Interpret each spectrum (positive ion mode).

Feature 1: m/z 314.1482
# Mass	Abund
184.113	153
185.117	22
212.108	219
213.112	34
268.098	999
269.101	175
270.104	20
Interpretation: Probably not a sample metabolite as such: calcium adduct ion, CaC17H24NO2+. Retention 5.6 min.

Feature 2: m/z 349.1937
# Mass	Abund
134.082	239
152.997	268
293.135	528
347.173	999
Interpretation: Best ion formula, uncertain: C22H25N2O2+. Retention 10.0 min.

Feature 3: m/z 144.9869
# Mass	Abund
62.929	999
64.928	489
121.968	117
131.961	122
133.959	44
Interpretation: Reads as inorganic or metal-containing ion. Retention 10.2 min.

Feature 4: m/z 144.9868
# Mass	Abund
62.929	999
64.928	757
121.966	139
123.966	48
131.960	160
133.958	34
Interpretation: Reads as inorganic or metal-containing ion. Retention 10.7 min.

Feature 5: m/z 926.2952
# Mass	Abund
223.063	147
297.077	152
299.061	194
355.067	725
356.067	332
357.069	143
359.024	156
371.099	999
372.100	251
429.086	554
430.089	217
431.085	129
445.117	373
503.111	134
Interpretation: Reads as siloxane background ion. Retention 10.9 min.

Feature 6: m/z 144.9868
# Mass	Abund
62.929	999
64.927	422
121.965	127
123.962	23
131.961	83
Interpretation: Reads as inorganic or metal-containing ion. Retention 11.7 min.

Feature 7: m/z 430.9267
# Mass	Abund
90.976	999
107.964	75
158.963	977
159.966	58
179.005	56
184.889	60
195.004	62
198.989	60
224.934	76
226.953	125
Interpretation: Reads as inorganic or metal-containing ion. Retention 12.2 min.

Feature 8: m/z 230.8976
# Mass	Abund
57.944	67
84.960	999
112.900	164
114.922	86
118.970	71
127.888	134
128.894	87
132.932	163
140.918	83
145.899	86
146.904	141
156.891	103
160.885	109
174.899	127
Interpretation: Reads as inorganic or metal-containing ion. Retention 12.3 min.

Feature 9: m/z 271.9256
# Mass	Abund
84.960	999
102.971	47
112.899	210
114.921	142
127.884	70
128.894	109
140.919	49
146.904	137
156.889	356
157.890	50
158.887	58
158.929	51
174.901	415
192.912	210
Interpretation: Reads as inorganic or metal-containing ion. Retention 12.3 min.

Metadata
Species: Homo sapiens
MS platform: maXis
Preparation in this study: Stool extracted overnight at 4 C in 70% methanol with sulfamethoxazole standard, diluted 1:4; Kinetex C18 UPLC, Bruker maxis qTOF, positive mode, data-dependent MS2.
Run type: standard
Material: standard mix
Project: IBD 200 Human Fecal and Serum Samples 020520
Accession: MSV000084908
